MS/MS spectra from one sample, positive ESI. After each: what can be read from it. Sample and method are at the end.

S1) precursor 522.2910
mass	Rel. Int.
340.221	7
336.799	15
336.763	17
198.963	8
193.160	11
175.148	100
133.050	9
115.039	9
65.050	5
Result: C24H44NO11+; most likely C24H40O11 as [M+NH4]+. No structure assigned. (p = 0.71). Observed at 267 s.
Annotated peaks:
- 175.148: C13H19+
- 133.050: C5H9O4+
- 115.039: C5H7O3+
Candidates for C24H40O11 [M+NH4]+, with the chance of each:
- 4,7-Megastigmadiene-3,9-diol 9-[apiosyl-(1->6)-glucoside], CC1=CC(O)CC(C)(C)C1C=CC(C)OC1OC(COC2OCC(O)(CO)C2O)C(O)C(O)C1O 17%
- not listed 83%

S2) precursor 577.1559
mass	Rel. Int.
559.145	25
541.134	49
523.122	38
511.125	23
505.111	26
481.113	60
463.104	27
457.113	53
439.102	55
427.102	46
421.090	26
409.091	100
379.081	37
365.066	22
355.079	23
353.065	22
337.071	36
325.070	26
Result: Losses from the precursor: H2O to 559.145, 2 H2O to 541.134. Formula candidates: C28H25N4O10+ (score 0.17, explains 100%). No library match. Observed at 275 s.

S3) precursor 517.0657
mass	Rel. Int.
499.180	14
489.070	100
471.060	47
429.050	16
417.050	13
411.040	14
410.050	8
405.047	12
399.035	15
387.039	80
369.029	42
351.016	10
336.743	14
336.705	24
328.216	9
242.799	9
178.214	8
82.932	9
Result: Losses from the precursor: CO to 489.070, CH2O2 to 471.060. Formula candidates: C21H17N4O10S+ (score 0.12, explains 69%). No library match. Observed at 269 s.

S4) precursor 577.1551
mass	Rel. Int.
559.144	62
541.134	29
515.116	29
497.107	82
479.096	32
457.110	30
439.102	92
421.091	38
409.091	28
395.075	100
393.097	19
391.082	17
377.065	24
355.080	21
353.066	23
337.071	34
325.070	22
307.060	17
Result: Ion formula C27H29O14+; adduct and structure open. (p = 1.00). Observed at 268 s.
Annotated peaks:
- 559.144: C27H27O13+
- 541.134: C27H25O12+
- 515.116: C25H23O12+
- 497.107: C25H21O11+
- 479.096: C25H19O10+
- 439.102: C23H19O9+
- 409.091: C22H17O8+
- 395.075: C21H15O8+
- 393.097: C22H17O7+
- 355.080: C19H15O7+
- 353.066: C19H13O7+
- 337.071: C19H13O6+
- 325.070: C18H13O6+
- 307.060: C18H11O5+
Candidates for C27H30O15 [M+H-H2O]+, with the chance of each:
- Vicenin 2, O=c1cc(-c2ccc(O)cc2)oc2c(C3OC(CO)C(O)C(O)C3O)c(O)c(C3OC(CO)C(O)C(O)C3O)c(O)c12 20%
- O=c1c(-c2ccc(O)cc2)coc2c(C3OC(CO)C(O)C(O)C3O)c(O)c(C3OC(CO)C(O)C(O)C3O)c(O)c12 6%
- not listed 74%

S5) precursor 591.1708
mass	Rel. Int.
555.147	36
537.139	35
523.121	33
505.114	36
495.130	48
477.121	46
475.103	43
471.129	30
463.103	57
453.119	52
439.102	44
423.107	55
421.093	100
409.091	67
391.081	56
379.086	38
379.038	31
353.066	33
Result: Tentative composition C28H31O14+. Another ion of the same compound would help confirm this. (p = 0.75). Observed at 266 s.
Annotated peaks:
- 537.139: C28H25O11+
- 505.114: C27H21O10+
- 495.130: C26H23O10+
- 477.121: C26H21O9+
- 475.103: C26H19O9+
- 471.129: C24H23O10+
- 463.103: C25H19O9+
- 453.119: C24H21O9+
- 439.102: C23H19O9+
- 423.107: C23H19O8+
- 409.091: C22H17O8+
- 379.086: C14H19O12+
- 353.066: C19H13O7+

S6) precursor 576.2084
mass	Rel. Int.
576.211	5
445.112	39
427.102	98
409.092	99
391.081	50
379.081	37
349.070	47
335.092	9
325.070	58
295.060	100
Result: Formula candidates: C25H36N3NaO9P+ (score 0.16, explains 98%). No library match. Observed at 271 s.

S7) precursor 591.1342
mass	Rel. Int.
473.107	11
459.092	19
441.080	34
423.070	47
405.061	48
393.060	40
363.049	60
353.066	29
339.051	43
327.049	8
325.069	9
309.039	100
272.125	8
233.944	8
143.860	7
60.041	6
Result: C27H27O15+; most likely C27H26O15 as [M+H]+. No structure assigned. This scan alone may not settle the call. (p = 0.72). Observed at 279 s.
Annotated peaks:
- 473.107: C23H21O11+
- 459.092: C22H19O11+
- 441.080: C22H17O10+
- 423.070: C22H15O9+
- 393.060: C21H13O8+
- 363.049: C20H11O7+
- 353.066: C19H13O7+
- 339.051: C18H11O7+
- 327.049: C17H11O7+
- 325.069: C18H13O6+
- 309.039: C17H9O6+

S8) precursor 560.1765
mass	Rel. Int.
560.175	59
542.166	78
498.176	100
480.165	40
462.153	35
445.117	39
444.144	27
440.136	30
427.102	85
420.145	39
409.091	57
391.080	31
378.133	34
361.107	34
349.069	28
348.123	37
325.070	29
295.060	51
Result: Tentative composition C27H30NO12+. (p = 0.82). Observed at 268 s.
Annotated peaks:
- 560.175: C27H30NO12+ precursor
- 542.166: C27H28NO11+
- 498.176: C26H28NO9+
- 480.165: C26H26NO8+
- 445.117: C25H19NO7+•
- 444.144: C26H22NO6+
- 440.136: C23H22NO8+
- 427.102: C22H19O9+
- 420.145: C24H22NO6+
- 409.091: C22H17O8+
- 378.133: C22H20NO5+
- 361.107: C22H17O5+
- 348.123: C21H18NO4+
- 325.070: C18H13O6+
- 295.060: C17H11O5+

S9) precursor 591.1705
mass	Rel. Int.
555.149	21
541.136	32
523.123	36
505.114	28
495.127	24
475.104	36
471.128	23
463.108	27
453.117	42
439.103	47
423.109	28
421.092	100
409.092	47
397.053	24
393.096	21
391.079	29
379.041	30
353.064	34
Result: C28H31O14+; most likely C28H30O14 as [M+H]+. No structure assigned. (p = 0.93). Observed at 265 s.
Annotated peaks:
- 555.149: C28H27O12+
- 541.136: C27H25O12+
- 523.123: C27H23O11+
- 505.114: C27H21O10+
- 495.127: C26H23O10+
- 475.104: C26H19O9+
- 471.128: C24H23O10+
- 463.108: C18H23O14+
- 453.117: C24H21O9+
- 439.103: C23H19O9+
- 423.109: C23H19O8+
- 409.092: C22H17O8+
- 393.096: C22H17O7+

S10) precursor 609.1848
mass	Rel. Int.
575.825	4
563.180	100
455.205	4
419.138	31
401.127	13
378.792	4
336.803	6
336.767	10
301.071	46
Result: Tentative composition C28H33O15+. This scan alone may not settle the call. Observed at 273 s.

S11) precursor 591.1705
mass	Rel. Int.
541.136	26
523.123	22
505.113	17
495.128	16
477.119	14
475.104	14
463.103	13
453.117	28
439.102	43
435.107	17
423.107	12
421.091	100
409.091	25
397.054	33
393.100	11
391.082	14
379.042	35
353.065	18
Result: C28H31O14+; most likely C28H30O14 as [M+H]+. No structure assigned. (p = 0.93). Observed at 264 s.
Annotated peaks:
- 541.136: C27H25O12+
- 523.123: C27H23O11+
- 505.113: C27H21O10+
- 495.128: C26H23O10+
- 477.119: C26H21O9+
- 475.104: C26H19O9+
- 463.103: C25H19O9+
- 453.117: C24H21O9+
- 439.102: C23H19O9+
- 423.107: C23H19O8+
- 409.091: C22H17O8+
- 397.054: C20H13O9+
- 353.065: C19H13O7+

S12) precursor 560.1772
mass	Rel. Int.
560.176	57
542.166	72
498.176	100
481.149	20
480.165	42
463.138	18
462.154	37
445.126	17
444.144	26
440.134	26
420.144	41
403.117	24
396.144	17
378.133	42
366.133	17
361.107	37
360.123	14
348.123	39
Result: C27H30NO12+; most likely C27H29NO12 as [M+H]+. No structure assigned. (p = 0.71). Observed at 264 s.
Annotated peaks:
- 560.176: C27H30NO12+ precursor
- 542.166: C27H28NO11+
- 498.176: C26H28NO9+
- 481.149: C26H25O9+
- 480.165: C26H26NO8+
- 463.138: C26H23O8+
- 462.154: C26H24NO7+
- 444.144: C26H22NO6+
- 440.134: C23H22NO8+
- 420.144: C24H22NO6+
- 403.117: C24H19O6+
- 396.144: C22H22NO6+
- 378.133: C22H20NO5+
- 366.133: C21H20NO5+
- 361.107: C22H17O5+
- 360.123: C22H18NO4+
- 348.123: C21H18NO4+

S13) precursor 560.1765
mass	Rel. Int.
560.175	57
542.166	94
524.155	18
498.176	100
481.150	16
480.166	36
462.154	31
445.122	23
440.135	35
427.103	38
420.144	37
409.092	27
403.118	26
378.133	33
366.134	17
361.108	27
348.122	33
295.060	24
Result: C27H30NO12+; most likely C27H29NO12 as [M+H]+. No structure assigned. (p = 0.70). Observed at 266 s.
Annotated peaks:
- 560.175: C27H30NO12+ precursor
- 542.166: C27H28NO11+
- 524.155: C27H26NO10+
- 498.176: C26H28NO9+
- 481.150: C26H25O9+
- 480.166: C26H26NO8+
- 462.154: C26H24NO7+
- 445.122: C18H23NO12+•
- 440.135: C23H22NO8+
- 427.103: C22H19O9+
- 420.144: C24H22NO6+
- 409.092: C22H17O8+
- 403.118: C24H19O6+
- 378.133: C22H20NO5+
- 366.134: C21H20NO5+
- 361.108: C22H17O5+
- 348.122: C21H18NO4+
- 295.060: C17H11O5+

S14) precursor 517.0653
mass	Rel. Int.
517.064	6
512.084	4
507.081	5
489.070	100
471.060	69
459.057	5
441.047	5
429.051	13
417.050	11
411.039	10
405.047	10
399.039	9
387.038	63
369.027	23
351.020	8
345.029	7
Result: Losses from the precursor: CO to 489.070, CH2O2 to 471.060. No confident formula. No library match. Observed at 267 s.

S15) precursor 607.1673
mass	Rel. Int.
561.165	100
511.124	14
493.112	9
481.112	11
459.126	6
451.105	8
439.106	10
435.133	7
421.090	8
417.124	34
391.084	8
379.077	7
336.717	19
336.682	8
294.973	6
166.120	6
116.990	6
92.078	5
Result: Ion formula C28H31O15+; adduct and structure open. This scan alone may not settle the call. Observed at 276 s.

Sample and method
Species: Glycine max
Acquired on: Orbitrap Fusion
Sample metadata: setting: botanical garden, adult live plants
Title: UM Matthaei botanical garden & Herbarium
Keywords: Plant peptides
